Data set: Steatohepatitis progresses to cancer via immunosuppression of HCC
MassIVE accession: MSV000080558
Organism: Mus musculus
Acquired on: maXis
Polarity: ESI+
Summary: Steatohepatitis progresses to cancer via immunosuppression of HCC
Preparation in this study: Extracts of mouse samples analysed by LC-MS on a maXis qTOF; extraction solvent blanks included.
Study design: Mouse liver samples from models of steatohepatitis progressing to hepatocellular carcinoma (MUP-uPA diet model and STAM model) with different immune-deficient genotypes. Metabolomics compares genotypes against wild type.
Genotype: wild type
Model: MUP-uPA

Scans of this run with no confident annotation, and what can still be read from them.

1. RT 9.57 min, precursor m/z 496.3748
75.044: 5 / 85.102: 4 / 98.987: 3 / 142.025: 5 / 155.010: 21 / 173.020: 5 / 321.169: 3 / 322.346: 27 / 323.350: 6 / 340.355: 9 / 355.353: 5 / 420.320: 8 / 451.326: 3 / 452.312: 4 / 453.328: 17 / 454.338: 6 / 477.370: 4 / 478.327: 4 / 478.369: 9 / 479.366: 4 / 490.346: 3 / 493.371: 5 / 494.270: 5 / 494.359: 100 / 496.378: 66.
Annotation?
Ion formula C25H55NO6P+; adduct and structure open.

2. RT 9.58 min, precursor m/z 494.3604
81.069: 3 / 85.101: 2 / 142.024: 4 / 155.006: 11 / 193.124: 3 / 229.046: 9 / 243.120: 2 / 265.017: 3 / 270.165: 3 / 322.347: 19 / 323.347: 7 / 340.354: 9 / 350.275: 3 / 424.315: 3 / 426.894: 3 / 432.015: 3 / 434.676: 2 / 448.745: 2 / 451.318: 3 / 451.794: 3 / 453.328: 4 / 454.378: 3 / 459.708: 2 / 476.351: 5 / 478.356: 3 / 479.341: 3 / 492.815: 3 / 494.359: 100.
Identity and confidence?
Ion formula C25H53NO6P+; adduct and structure open. A better scan would help confirm this.

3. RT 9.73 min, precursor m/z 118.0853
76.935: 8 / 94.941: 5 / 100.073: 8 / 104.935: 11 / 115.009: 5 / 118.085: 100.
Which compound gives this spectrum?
Ion formula C5H12NO2+; adduct and structure open. A better scan would help confirm this.
